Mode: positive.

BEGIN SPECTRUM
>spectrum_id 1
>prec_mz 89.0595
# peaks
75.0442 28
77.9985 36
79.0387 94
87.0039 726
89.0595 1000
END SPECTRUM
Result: Ion formula probably C4H9O2+. A better scan would help confirm this. Observed at 89 s.

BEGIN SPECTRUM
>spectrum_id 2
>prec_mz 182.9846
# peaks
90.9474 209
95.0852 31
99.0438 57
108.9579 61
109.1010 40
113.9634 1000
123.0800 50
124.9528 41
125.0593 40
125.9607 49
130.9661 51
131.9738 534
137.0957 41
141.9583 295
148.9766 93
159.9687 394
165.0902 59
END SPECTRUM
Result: Reads as iron adduct ion (FeC5H7N2O2+). A better scan would help confirm this. Observed at 88 s.

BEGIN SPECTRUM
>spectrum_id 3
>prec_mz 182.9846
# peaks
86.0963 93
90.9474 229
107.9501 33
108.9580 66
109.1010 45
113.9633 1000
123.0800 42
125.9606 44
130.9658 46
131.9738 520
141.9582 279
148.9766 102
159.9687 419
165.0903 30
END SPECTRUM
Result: Reads as iron adduct ion (FeC5H7N2O2+). Observed at 94 s.

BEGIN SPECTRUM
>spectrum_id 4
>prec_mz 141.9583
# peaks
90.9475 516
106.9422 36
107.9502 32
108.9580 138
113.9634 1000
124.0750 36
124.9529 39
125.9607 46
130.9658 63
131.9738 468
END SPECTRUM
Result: Likely inorganic or metal-containing ion. Observed at 98 s.

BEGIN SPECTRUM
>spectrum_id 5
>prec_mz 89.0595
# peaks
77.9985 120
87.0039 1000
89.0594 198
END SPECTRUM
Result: Ion formula probably C4H9O2+. A better scan would help confirm this. Much of the strong signal is not assigned to this ion. Observed at 95 s.

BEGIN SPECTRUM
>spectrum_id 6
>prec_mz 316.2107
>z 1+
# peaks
84.0807 38 = C5H10N+
85.0647 39 = C5H9O+
99.0437 38 = C5H7O2+
102.0910 46 = C5H12NO+
115.0386 47 = C5H7O3+
116.1066 46 = C6H14NO+
123.1164 42 = C9H15+ (C7H15NO5 lost)
159.0648 192 = C7H11O4+ (C9H19NO lost)
176.0912 202 = C7H14NO4+ (C9H16O lost)
216.1226 811 = C10H18NO4+ (C6H12O lost)
316.2107 1000 = C16H30NO5+ (precursor)
END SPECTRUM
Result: [M+H]+ of C16H29NO5; best candidate, uncertain: COC(=O)CCC(=O)OCCN1C(C)(C)CC(O)CC1(C)C. Observed at 78 s.
Structure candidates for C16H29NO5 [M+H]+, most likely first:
- COC(=O)CCC(=O)OCCN1C(C)(C)CC(O)CC1(C)C: 66%
- C=C(CC(=O)OC)OOCCN1C(C)(C)CC(O)CC1(C)C: 6%
- COC(=O)CCC(=O)OCCN1C(C)(C)CCC(O)C1(C)C: 3%
- none of these: 25%

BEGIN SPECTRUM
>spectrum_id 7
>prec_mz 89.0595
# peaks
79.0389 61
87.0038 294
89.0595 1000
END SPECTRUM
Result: Ion formula C4H9O2+; adduct and structure open. A better scan would help confirm this. Observed at 83 s.

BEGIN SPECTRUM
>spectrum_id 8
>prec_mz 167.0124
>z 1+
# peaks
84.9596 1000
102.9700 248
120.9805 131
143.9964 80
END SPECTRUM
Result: Likely inorganic or metal-containing ion. Observed at 91 s.

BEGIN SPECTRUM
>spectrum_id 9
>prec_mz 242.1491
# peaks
84.0442 295 = C4H6NO+ (C7H14N2O2 lost)
86.0962 683 = C5H12N+ (C6H8N2O3 lost)
129.0654 102 = C5H9N2O2+ (C6H11NO lost)
141.0653 95 = C6H9N2O2+ (C5H11NO lost)
197.1277 1000 = C10H17N2O2+ (CH3NO lost)
225.1227 168 = C11H17N2O3+ (NH3 lost)
END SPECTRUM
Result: Tentatively CC(C)CC1NC(=O)C(CCC(N)=O)NC1=O or a related isomer (C11H19N3O3, [M+H]+). Likely class: Carboxylic acids and derivatives. Observed at 78 s.
Structure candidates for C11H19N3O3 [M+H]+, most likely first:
- CC(C)CC1NC(=O)C(CCC(N)=O)NC1=O: 63%
- 3-(5-butan-2-yl-3,6-dioxopiperazin-2-yl)propanamide, CCC(C)C1NC(=O)C(CCC(N)=O)NC1=O (in silico): 3%
- none of these: 34%

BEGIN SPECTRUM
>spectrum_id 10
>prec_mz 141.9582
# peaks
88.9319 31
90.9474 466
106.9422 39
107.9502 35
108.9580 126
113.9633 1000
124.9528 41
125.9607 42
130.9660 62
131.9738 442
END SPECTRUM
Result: Reads as iron adduct ion (FeC3H4NO2+). Observed at 80 s.

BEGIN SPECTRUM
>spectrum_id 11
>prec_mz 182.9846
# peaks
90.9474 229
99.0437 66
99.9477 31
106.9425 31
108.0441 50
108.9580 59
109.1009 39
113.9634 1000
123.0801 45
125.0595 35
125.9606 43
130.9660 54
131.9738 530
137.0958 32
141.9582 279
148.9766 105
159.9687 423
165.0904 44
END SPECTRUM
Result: Reads as iron adduct ion (FeC5H7N2O2+). Observed at 82 s.

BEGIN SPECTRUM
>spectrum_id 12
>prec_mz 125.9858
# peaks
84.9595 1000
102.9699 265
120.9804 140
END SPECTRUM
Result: Reads as calcium adduct ion (CaC3H4NO2+). Observed at 87 s.

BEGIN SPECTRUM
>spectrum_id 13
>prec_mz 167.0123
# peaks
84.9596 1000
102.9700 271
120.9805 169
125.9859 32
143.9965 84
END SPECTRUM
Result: Likely inorganic or metal-containing ion. Observed at 84 s.

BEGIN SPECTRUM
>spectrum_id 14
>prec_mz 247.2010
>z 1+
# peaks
83.0855 17
84.0808 18
86.0964 44 = C5H12N+ (C7H15NO3 lost)
98.0962 41 = C6H12N+ (C6H15NO3 lost)
112.0752 17
112.1121 19
118.0493 64 = C4H8NO3+ (C8H19N lost)
120.0805 54 = C8H10N+ (C4H17NO3 lost)
142.1587 197 = C9H20N+ (C3H7NO3 lost)
159.1851 129 = C9H23N2+ (C3H4O3 lost)
168.1375 88 = C10H18NO+ (C2H9NO2 lost)
185.1644 490 = C10H21N2O+ (C2H6O2 lost)
247.2009 1000 = C12H27N2O3+ (precursor)
END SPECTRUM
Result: Ion C12H27N2O3+, likely [M+H]+ of C12H26N2O3; structure open. Likely class: Carboxylic acids and derivatives. Observed at 97 s.
Structure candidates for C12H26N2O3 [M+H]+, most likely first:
- NCCCCCCCCCNC(=O)OCCO (in silico): 13%
- none of these: 87%

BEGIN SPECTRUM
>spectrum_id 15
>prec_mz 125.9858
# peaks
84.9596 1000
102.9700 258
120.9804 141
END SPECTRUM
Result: Reads as calcium adduct ion (CaC3H4NO2+). Observed at 80 s.

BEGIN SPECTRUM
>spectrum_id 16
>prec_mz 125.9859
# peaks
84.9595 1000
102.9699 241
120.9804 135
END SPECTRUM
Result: Reads as calcium adduct ion (CaC3H4NO2+). Observed at 93 s.

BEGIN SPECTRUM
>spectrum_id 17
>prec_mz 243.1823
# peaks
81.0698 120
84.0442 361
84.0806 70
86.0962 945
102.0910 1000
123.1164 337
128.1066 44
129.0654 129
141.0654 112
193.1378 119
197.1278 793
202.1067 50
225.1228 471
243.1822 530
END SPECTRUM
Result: Fragments with one fitting formula: 141.0654 C6H9N2O2+, 129.0654 C5H9N2O2+, 123.1164 C9H15+, 102.0910 C5H12NO+, 86.0962 C5H12N+, 84.0806 C5H10N+, 84.0442 C4H6NO+, 81.0698 C6H9+. Possible markers: 86.0962 (leucine or isoleucine immonium), 84.0442 (glutamate or glutamine fragment). Observed at 98 s.

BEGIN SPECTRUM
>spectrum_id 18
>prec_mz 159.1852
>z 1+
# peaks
88.9682 39
90.9475 38
99.0437 78
107.9502 33
114.0546 57
125.9606 44
128.9504 126
135.9449 73
142.1586 1000 = C9H20N+ (NH3 lost)
146.9608 110
153.9557 61
159.1852 189 = C9H23N2+ (precursor)
END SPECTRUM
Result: Ion C9H23N2+, likely [M+H]+ of C9H22N2; structure open. Observed at 98 s.
Structure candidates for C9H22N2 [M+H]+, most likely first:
- nonane-1,9-diamine, NCCCCCCCCCN: 43%
- none of these: 57%

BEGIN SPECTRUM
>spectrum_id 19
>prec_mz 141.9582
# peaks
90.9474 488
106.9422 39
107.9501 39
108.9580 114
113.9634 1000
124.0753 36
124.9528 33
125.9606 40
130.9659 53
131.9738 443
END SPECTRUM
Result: Reads as iron adduct ion (FeC3H4NO2+). Observed at 87 s.

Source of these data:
Organism or sample type: Homo sapiens
Instrument: Q Exactive
This injection: material: tooth powder; extract: methanol-water (1:1); method: C18 reverse phase, ESI positive, Q Exactive; clinical group: no disease reported
Dataset: phase2 1000 teeth
Accession: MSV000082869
